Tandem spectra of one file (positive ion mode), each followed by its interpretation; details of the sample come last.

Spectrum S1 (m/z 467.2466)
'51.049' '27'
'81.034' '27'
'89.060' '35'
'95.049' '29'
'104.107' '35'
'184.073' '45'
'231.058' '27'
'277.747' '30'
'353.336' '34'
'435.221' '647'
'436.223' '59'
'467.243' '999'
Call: Precursor loses CH4O to 435.221. Low-mass fragments fit 104.107 C5H14NO+, 89.060 C4H9O2+. Retention 2.7 min.

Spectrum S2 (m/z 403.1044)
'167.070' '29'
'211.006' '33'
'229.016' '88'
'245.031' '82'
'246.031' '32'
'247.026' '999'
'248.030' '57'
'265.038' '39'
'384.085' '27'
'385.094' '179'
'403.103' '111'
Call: Likely iron adduct ion: FeC16H27O8+. Retention 2.7 min.

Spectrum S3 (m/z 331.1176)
'95.086' '160' = C7H11+
'121.065' '158' = C8H9O+
'137.060' '881' = C8H9O2+
'143.107' '254'
'149.060' '553' = C9H9O2+
'151.076' '352' = C9H11O2+
'161.060' '396' = C10H9O2+
'170.118' '283'
'174.076' '157'
'213.092' '160' = C14H13O2+
'225.091' '461' = C15H13O2+
'253.086' '576' = C16H13O3+ (loss of C2H6O3)
'285.112' '267' = C17H17O4+ (loss of CH2O2)
'331.116' '999' = precursor
Call: Ion C18H19O6+, likely [M+H]+ of C18H18O6; structure open. Retention 2.9 min.
Candidates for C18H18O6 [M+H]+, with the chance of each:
  Ficusal, COc1cc(C2Oc3c(OC)cc(C=O)cc3C2CO)ccc1O, p=0.34
  COc1cc(O)cc(C2Oc3c(OC)cc(C=O)cc3C2CO)c1, p=0.10
  something else, p=0.56

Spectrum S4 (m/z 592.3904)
'81.034' '26'
'87.044' '86' = C4H7O2+
'89.060' '999' = C4H9O2+
'131.070' '33'
'133.086' '645' = C6H13O3+
'175.096' '28'
'177.112' '175' = C8H17O4+
'221.139' '24'
'447.347' '36'
'547.332' '26'
Call: Ion C26H58NO13+, likely [M+NH4]+ of C26H54O13; structure open. Retention 2.9 min.
Candidates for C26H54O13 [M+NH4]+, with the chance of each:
  CCOCCOCCOCCOCCOCCOCCOCCOCCOCCOCCOCCOCCO, p=0.43
  OCCOCCOCCOCCOCCOCCCCOCCOCCOCCOCCOCCOCCO, p=0.05
  something else, p=0.52

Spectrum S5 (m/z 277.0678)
'95.086' '27'
'129.052' '894' = C4H10NaO3+
'136.953' '20'
'176.948' '21'
'185.026' '38'
'255.020' '70'
'259.095' '24'
'277.068' '999' = precursor
Call: Ion C12H14NaO6+, likely [M+Na]+ of C12H14O6; structure open. A better scan would help confirm this. Retention 2.7 min.

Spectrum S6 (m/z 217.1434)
'55.055' '733' = C4H7+
'57.034' '287' = C3H5O+
'67.055' '189' = C5H7+
'79.054' '370' = C6H7+
'81.070' '204' = C6H9+
'83.049' '200' = C5H7O+
'83.086' '440' = C6H11+
'97.101' '999' = C7H13+
'107.086' '375' = C8H11+
'111.044' '258' = C6H7O2+
'125.096' '554' = C8H13O+ (loss of C3H8O3)
'155.070' '693' = C8H11O3+ (loss of C3H10O)
'173.081' '202' = C8H13O4+ (loss of C3H8)
'217.143' '730' = precursor
Call: Tentatively the lipid MG 8:0;O (C11H22O5, [M+H-H2O]+). Retention 2.7 min.

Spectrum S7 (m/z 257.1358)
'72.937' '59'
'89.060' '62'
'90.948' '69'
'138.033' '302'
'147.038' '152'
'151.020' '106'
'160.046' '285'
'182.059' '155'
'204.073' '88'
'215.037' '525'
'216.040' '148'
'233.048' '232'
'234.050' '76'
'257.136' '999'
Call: Composition C11H22NaO5+; not identified further. This ion alone may not settle the call. Much of the strong signal is not assigned to this ion. Retention 2.7 min.

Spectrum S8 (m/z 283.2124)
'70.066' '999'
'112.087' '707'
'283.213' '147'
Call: Candidate ion formulas, none certain: C14H27N4O2+, score 0.56. The first would be C14H26N4O2 as [M+H]+. Assuming C14H27N4O2+: main product ions: 112.087 C5H10N3+, 70.066 C4H8N+. Retention 3.0 min.

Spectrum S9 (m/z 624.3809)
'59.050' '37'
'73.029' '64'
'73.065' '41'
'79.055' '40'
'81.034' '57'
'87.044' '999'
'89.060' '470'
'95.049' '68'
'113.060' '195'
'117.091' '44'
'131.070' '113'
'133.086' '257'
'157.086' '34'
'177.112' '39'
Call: Low-mass fragments fit 133.086 C6H13O3+, 131.070 C6H11O3+, 113.060 C6H9O2+, 95.049 C6H7O+, 89.060 C4H9O2+, 87.044 C4H7O2+, 81.034 C5H5O+, 73.029 C3H5O2+. Retention 2.9 min.

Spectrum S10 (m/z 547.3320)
'87.044' '108' = C4H7O2+
'89.060' '999' = C4H9O2+
'131.070' '27'
'133.086' '471' = C6H13O3+
'177.112' '86' = C8H17O4+
Call: Likely dodecaethylene glycol, OCCOCCOCCOCCOCCOCCOCCOCCOCCOCCOCCOCCO or a close isomer (C24H50O13, [M+H]+). Retention 2.9 min.
Candidates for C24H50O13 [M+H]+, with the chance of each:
  dodecaethylene glycol, OCCOCCOCCOCCOCCOCCOCCOCCOCCOCCOCCOCCO, p=0.42
  something else, p=0.58

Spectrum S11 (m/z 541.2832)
'81.034' '17'
'81.070' '21' = C6H9+
'107.087' '18'
'171.138' '21' = C10H19O2+
'181.086' '19'
'469.131' '22'
'523.274' '513' = C22H44NaO12+ (loss of H2O)
'523.346' '32'
'524.279' '29'
'541.285' '999' = precursor
Call: Ion formula probably C22H46NaO13+. A better scan would help confirm this. Retention 2.8 min.
Candidates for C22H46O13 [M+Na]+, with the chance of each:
  OCCOCCOCCOCCOCCOCCOCCOCCOCCOCCOCC(O)O (in silico), p=0.06
  OCCOCCOCCOCCOCCOCCOCCOCCOCCOCCOCCOO (in silico), p=0.05
  something else, p=0.89

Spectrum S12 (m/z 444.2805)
'83.049' '325' = C5H7O+
'87.044' '302' = C4H7O2+
'89.060' '472' = C4H9O2+
'101.060' '999' = C5H9O2+
'109.065' '67' = C7H9O+
'133.086' '359' = C6H13O3+
'137.060' '21'
'177.112' '95' = C8H17O4+
'239.151' '21'
'247.026' '90'
'327.202' '97' = C14H31O8+
Call: Ion C19H42NO10+, likely [M+NH4]+ of C19H38O10; structure open. Retention 2.7 min.

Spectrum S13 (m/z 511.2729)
'89.060' '19'
'99.044' '18'
'479.247' '791' = C20H40NaO11+ (loss of CH4O)
'480.249' '58'
'511.275' '999' = precursor
Call: Ion C21H44NaO12+, likely [M+Na]+ of C21H44O12; structure open. This ion alone may not settle the call. Retention 2.8 min.

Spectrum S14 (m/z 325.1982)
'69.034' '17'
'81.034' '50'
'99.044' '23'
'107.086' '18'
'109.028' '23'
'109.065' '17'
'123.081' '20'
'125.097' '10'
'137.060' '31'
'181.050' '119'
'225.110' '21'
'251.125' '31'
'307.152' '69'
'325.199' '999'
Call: Low-mass fragments fit 125.097 C8H13O+, 123.081 C8H11O+, 109.065 C7H9O+, 109.028 C6H5O2+, 107.086 C8H11+, 99.044 C5H7O2+, 81.034 C5H5O+, 69.034 C4H5O+. Retention 2.8 min.

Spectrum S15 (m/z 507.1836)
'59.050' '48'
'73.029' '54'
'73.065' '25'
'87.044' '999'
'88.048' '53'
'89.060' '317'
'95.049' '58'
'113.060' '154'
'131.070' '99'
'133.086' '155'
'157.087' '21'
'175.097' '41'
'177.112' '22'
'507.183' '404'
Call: Low-mass fragments fit 133.086 C6H13O3+, 131.070 C6H11O3+, 113.060 C6H9O2+, 95.049 C6H7O+, 89.060 C4H9O2+, 87.044 C4H7O2+, 73.029 C3H5O2+. Candidate ion formulas, none certain: C25H31O11+, score 0.22. Retention 2.8 min.

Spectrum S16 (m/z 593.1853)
'79.055' '73' = C6H7+
'81.034' '96' = C5H5O+
'83.049' '104' = C5H7O+
'89.060' '77' = C4H9O2+
'148.043' '57'
'181.049' '66' = C9H9O4+
'205.048' '575' = C9H10NaO4+
'233.043' '802' = C10H10NaO5+
'250.082' '121' = C11H15NaO5+•
'260.274' '64'
'365.085' '95' = C15H18NaO9+
'593.183' '999' = precursor
Call: Ion C26H34NaO14+, likely [M+Na]+ of C26H34O14; structure open. Retention 2.7 min.

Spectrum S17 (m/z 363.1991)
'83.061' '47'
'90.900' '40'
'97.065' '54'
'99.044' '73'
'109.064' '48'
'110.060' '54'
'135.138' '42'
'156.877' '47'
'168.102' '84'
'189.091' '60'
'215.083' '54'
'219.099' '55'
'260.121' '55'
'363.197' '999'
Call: Ion formula probably C15H32NaO8+. This ion alone may not settle the call. Retention 2.7 min.

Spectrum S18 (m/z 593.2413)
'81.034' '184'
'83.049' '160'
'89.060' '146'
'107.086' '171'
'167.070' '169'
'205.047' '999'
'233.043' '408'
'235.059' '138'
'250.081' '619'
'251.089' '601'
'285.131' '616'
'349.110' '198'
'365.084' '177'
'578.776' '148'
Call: Low-mass fragments fit 107.086 C8H11+, 89.060 C4H9O2+, 83.049 C5H7O+, 81.034 C5H5O+. Retention 2.7 min.

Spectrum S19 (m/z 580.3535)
'73.029' '51' = C3H5O2+
'73.065' '28'
'87.044' '999' = C4H7O2+
'89.060' '449' = C4H9O2+
'95.049' '31'
'113.060' '224' = C6H9O2+
'117.091' '29'
'131.070' '106' = C6H11O3+
'133.086' '211' = C6H13O3+
'167.070' '194' = C9H11O3+
'175.096' '31'
'177.112' '26'
'181.049' '99' = C9H9O4+
'447.348' '29'
Call: Ion formula probably C24H54NO14+. Likely class: Organooxygen compounds. Retention 2.8 min.
Candidates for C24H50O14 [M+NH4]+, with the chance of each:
  OCCOCCOCCOCCOCCOCCOCCOCCOCCOCCOCCOCCOO, p=0.20
  OCCOCCOCCOCCOCCOCCOOCCOCCOCCOCCOCCOCCO, p=0.04
  something else, p=0.76

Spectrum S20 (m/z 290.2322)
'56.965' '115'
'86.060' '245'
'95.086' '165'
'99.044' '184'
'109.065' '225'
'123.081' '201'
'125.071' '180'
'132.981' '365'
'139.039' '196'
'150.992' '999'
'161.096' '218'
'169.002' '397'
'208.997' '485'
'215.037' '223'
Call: Low-mass fragments fit 86.060 C4H8NO+. Retention 2.7 min.

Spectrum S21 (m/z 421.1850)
'107.049' '158' = C7H7O+
'137.060' '196' = C8H9O2+
'147.044' '306' = C9H7O2+
'149.060' '198' = C9H9O2+
'153.055' '181' = C8H9O3+
'157.065' '163' = C11H9O+
'167.070' '819' = C9H11O3+
'175.076' '999' = C11H11O2+
'181.086' '934' = C10H13O3+
'269.082' '161'
'301.107' '260' = C17H17O5+
'329.139' '182' = C19H21O5+ (loss of C3H8O3)
'346.141' '269' = C19H22O6+•
'347.149' '378' = C19H23O6+ (loss of C3H6O2)
Call: Ion C22H29O8+, likely [M+H]+ of C22H28O8; structure open. Retention 2.7 min.

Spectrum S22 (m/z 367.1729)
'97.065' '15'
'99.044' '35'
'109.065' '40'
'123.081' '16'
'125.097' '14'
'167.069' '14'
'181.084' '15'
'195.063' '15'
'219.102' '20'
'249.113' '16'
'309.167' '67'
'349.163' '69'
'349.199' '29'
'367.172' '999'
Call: Precursor loses H2O to 349.163. Low-mass fragments fit 125.097 C8H13O+, 123.081 C8H11O+, 109.065 C7H9O+, 99.044 C5H7O2+, 97.065 C6H9O+. Retention 2.7 min.

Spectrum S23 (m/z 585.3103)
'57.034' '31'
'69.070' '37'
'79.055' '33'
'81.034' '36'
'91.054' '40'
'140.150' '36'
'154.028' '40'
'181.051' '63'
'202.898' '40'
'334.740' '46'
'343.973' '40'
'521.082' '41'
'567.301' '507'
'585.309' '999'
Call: Precursor loses H2O to 567.301. Low-mass fragments fit 91.054 C7H7+, 81.034 C5H5O+, 79.055 C6H7+, 69.070 C5H9+, 57.034 C3H5O+. Retention 2.9 min.

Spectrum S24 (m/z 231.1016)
'128.062' '103' = C10H8+•
'143.086' '147' = C11H11+ (loss of C3H4O3)
'145.101' '106' = C11H13+ (loss of C3H2O3)
'157.102' '62' = C12H13+ (loss of C2H2O3)
'170.073' '258' = C12H10O+•
'171.081' '215' = C12H11O+ (loss of C2H4O2)
'171.117' '255'
'173.097' '268' = C12H13O+ (loss of C2H2O2)
'189.128' '119'
'199.075' '128' = C13H11O2+ (loss of CH4O)
'213.040' '79'
'213.128' '147'
'216.080' '186'
'231.102' '999' = precursor
Call: Ion C14H15O3+, likely [M+H]+ of C14H14O3; structure open. Retention 2.8 min.
Candidates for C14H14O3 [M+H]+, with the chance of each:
  Aucuparin, COc1cc(-c2ccccc2)cc(OC)c1O, p=0.40
  something else, p=0.60

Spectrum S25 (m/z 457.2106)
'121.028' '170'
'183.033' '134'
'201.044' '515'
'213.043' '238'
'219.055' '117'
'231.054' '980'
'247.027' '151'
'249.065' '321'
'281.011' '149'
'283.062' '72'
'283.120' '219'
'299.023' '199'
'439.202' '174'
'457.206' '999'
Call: Precursor loses H2O to 439.202. Candidate ion formulas, none certain: C20H33N4O6S+, score 0.29. Retention 2.7 min.

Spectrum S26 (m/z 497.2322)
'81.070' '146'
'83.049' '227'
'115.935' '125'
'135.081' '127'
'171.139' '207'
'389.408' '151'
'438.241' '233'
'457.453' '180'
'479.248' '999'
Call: Ion formula probably C26H35F2O7+. A better scan would help confirm this. Retention 2.8 min.

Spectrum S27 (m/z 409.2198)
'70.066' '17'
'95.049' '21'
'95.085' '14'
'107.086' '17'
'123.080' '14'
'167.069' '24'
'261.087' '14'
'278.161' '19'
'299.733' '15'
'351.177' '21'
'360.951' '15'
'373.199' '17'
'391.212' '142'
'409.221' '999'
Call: Precursor loses 2 H2O to 373.199. Low-mass fragments fit 123.080 C8H11O+, 107.086 C8H11+, 95.085 C7H11+, 95.049 C6H7O+, 70.066 C4H8N+. Retention 2.9 min.

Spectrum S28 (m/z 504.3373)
'87.044' '73' = C4H7O2+
'89.060' '999' = C4H9O2+
'131.070' '29'
'133.086' '719' = C6H13O3+
'177.112' '211' = C8H17O4+
'221.139' '33'
'459.280' '106' = C20H43O11+ (loss of C2H7N)
'504.337' '41' = precursor
Call: Tentatively CCOCCOCCOCCOCCOCCOCCOCCOCCOCCOCCO (C22H46O11, [M+NH4]+). Retention 2.7 min.
Candidates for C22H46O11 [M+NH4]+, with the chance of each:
  CCOCCOCCOCCOCCOCCOCCOCCOCCOCCOCCO, p=0.64
  OCCOCCOCCOCCOCCCCOCCOCCOCCOCCOCCO, p=0.03
  something else, p=0.33

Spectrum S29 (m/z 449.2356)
'217.076' '57'
'235.086' '35'
'247.026' '31'
'391.194' '768' = C16H32NaO9+ (loss of C3H6O)
'392.199' '60'
'449.236' '999' = precursor
Call: Ion C19H38NaO10+, likely [M+Na]+ of C19H38O10; structure open. This ion alone may not settle the call. Retention 2.7 min.

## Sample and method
Acquired on: Q Exactive
This injection: method: C18 RP-UHPLC Q Exactive positive; run type: blank
Title: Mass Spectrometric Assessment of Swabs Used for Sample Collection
